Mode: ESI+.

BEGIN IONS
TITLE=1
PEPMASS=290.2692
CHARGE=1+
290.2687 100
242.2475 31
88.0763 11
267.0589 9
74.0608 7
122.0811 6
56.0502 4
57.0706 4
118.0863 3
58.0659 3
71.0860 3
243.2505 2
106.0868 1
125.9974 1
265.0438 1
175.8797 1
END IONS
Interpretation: Ion C16H36NO3+, likely [M+H]+ of C16H35NO3; structure open. RT 2.3 min.

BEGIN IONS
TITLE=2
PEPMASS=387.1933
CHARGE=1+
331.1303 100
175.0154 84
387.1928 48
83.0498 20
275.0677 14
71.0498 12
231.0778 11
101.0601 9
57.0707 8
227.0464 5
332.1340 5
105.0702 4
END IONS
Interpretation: Ion formula probably C21H27N2O5+. (p = 0.75). RT 2.3 min.
Fragment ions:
- m/z 57.0707 C4H9+
- m/z 71.0498 C4H7O+
- m/z 83.0498 C5H7O+
- m/z 101.0601 C5H9O2+
- m/z 227.0464 C12H7N2O3+
- m/z 231.0778 C12H11N2O3+
- m/z 275.0677 C13H11N2O5+
- m/z 331.1303 C17H19N2O5+ (C4H8 lost)
- m/z 387.1928 C21H27N2O5+ (precursor)

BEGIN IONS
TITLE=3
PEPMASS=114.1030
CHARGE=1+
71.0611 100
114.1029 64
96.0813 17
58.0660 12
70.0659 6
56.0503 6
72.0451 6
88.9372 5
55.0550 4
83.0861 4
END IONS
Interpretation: Ion C5H12N3+, likely [M+H]+ of C5H11N3; structure open. (p = 0.73). RT 2.3 min.
Fragment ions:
- m/z 55.0550 C4H7+ (CH5N3 lost)
- m/z 56.0503 C3H6N+ (C2H6N2 lost)
- m/z 58.0660 C3H8N+ (C2H4N2 lost)
- m/z 70.0659 C4H8N+ (CH4N2 lost)
- m/z 71.0611 C3H7N2+ (C2H5N lost)
- m/z 114.1029 C5H12N3+ (precursor)

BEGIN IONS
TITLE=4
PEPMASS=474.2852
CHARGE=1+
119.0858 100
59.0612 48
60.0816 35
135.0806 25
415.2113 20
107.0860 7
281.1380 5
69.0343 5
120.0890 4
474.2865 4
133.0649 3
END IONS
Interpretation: Low-mass fragments fit 135.0806 C9H11O+, 119.0858 C9H11+, 107.0860 C8H11+. No confident formula. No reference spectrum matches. RT 2.3 min.

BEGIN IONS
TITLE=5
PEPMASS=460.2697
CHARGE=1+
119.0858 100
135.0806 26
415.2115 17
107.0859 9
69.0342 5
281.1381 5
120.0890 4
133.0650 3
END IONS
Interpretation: Low-mass fragments fit 135.0806 C9H11O+, 119.0858 C9H11+, 107.0859 C8H11+, 69.0342 C4H5O+. No confident formula. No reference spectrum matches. RT 2.3 min.

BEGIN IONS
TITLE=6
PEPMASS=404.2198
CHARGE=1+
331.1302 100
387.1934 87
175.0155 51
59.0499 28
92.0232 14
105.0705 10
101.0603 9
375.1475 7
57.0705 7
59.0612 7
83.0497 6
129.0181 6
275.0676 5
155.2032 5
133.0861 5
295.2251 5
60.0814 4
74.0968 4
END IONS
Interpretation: Likely metal adduct ion. (p = 0.57). RT 2.3 min.

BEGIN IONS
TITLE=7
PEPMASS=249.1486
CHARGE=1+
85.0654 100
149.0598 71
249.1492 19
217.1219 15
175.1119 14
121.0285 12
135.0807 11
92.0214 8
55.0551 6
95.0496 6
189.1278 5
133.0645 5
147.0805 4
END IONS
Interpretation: [M+H]+ of C15H20O3, probably 1-(4-ethoxyphenyl)-2-(1-methoxycyclobutyl)ethanone, CCOc1ccc(C(=O)CC2(OC)CCC2)cc1. (p = 0.73). RT 2.4 min.
Fragment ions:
- m/z 55.0551 C4H7+
- m/z 85.0654 C5H9O+
- m/z 95.0496 C6H7O+
- m/z 121.0285 C7H5O2+
- m/z 133.0645 C9H9O+
- m/z 135.0807 C9H11O+
- m/z 149.0598 C9H9O2+
- m/z 175.1119 C12H15O+ (C3H6O2 lost)
- m/z 189.1278 C13H17O+ (C2H4O2 lost)
- m/z 249.1492 C15H21O3+ (precursor)
Possible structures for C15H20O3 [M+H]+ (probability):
- 1-(4-ethoxyphenyl)-2-(1-methoxycyclobutyl)ethanone, CCOc1ccc(C(=O)CC2(OC)CCC2)cc1 73%
- none of these 27%

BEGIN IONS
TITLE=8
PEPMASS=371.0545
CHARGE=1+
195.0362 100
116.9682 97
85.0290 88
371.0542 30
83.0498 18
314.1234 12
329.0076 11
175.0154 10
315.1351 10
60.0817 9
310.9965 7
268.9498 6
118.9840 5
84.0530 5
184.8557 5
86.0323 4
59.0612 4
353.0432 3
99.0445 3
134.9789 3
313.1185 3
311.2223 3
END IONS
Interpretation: Likely metal adduct ion. This scan alone may not settle the call. (p = 0.76). RT 2.4 min.

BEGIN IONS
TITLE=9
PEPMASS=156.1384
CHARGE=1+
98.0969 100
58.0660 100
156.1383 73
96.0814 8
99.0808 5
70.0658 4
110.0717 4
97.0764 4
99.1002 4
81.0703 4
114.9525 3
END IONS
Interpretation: [M+H]+ of C9H17NO; best candidate, uncertain: Triacetonamine, CC1(C)CC(=O)CC(C)(C)N1. (p = 0.66). RT 2.4 min.
Fragment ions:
- m/z 58.0660 C3H8N+ (C6H10O lost)
- m/z 70.0658 C4H8N+ (C5H10O lost)
- m/z 96.0814 C6H10N+ (C3H8O lost)
- m/z 98.0969 C6H12N+ (C3H6O lost)
- m/z 99.0808 C6H11O+ (C3H7N lost)
- m/z 156.1383 C9H18NO+ (precursor)
Possible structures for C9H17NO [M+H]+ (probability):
- Triacetonamine, CC1(C)CC(=O)CC(C)(C)N1 66%
- none of these 34%

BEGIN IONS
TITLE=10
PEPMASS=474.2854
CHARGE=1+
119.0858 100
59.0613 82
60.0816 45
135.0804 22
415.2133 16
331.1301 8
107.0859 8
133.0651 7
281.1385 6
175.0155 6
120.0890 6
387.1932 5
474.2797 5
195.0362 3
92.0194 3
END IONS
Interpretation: Mass differences fit C3H9N to 415.2133. Low-mass fragments fit 119.0858 C9H11+, 107.0859 C8H11+. No confident formula. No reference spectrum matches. RT 2.5 min.

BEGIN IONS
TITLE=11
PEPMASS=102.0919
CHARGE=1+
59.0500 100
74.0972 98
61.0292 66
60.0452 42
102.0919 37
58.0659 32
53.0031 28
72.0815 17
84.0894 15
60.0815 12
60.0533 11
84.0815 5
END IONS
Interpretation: Ion formula probably C5H12NO+. (p = 0.90). RT 2.5 min.
Fragment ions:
- m/z 58.0659 C3H8N+ (C2H4O lost)
- m/z 59.0500 C3H7O+ (C2H5N lost)
- m/z 60.0452 C2H6NO+ (C3H6 lost)
- m/z 60.0815 C3H10N+ (C2H2O lost)
- m/z 72.0815 C4H10N+ (CH2O lost)
- m/z 74.0972 C4H12N+ (CO lost)
- m/z 84.0815 C5H10N+ (H2O lost)
- m/z 102.0919 C5H12NO+ (precursor)

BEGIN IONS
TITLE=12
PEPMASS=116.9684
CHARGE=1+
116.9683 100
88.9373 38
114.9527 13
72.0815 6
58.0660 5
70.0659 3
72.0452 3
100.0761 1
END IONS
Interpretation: Likely inorganic or metal-containing ion. (p = 0.80). RT 2.5 min.

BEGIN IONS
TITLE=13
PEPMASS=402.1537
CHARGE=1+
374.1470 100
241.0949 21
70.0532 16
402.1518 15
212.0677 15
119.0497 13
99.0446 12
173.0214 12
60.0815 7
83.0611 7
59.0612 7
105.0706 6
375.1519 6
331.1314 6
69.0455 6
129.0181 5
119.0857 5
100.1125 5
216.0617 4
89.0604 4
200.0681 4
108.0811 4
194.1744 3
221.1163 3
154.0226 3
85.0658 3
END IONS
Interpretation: Low-mass fragments fit 105.0706 C8H9+, 99.0446 C5H7O2+, 83.0611 C4H7N2+, 69.0455 C3H5N2+, 60.0815 C3H10N+. No confident formula. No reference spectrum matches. RT 2.5 min.

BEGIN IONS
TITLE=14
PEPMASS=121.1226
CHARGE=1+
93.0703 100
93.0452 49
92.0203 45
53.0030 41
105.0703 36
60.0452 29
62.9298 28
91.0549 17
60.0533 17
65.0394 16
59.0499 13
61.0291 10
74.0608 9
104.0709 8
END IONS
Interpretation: No confident formula. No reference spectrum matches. RT 2.5 min.

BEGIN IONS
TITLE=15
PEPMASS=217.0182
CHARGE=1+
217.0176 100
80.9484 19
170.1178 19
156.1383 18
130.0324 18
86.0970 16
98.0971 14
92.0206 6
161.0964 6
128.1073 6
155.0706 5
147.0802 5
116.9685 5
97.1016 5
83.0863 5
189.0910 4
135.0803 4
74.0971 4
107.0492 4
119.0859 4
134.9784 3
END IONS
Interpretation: Low-mass fragments fit 107.0492 C7H7O+. No confident formula. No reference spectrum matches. RT 2.5 min.

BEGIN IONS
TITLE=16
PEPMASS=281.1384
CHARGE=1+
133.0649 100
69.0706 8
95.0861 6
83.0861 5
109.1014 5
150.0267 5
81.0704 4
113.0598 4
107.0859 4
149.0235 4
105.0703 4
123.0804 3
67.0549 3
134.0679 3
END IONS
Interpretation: Ion C15H21O5+, likely [M+H]+ of C15H20O5; structure open. (p = 0.88). RT 2.5 min.
Fragment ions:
- m/z 69.0706 C5H9+
- m/z 81.0704 C6H9+
- m/z 83.0861 C6H11+
- m/z 95.0861 C7H11+
- m/z 107.0859 C8H11+
- m/z 109.1014 C8H13+
- m/z 113.0598 C6H9O2+
- m/z 133.0649 C9H9O+

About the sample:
Source: Homo sapiens
MS platform: Q-Exactive MS
Study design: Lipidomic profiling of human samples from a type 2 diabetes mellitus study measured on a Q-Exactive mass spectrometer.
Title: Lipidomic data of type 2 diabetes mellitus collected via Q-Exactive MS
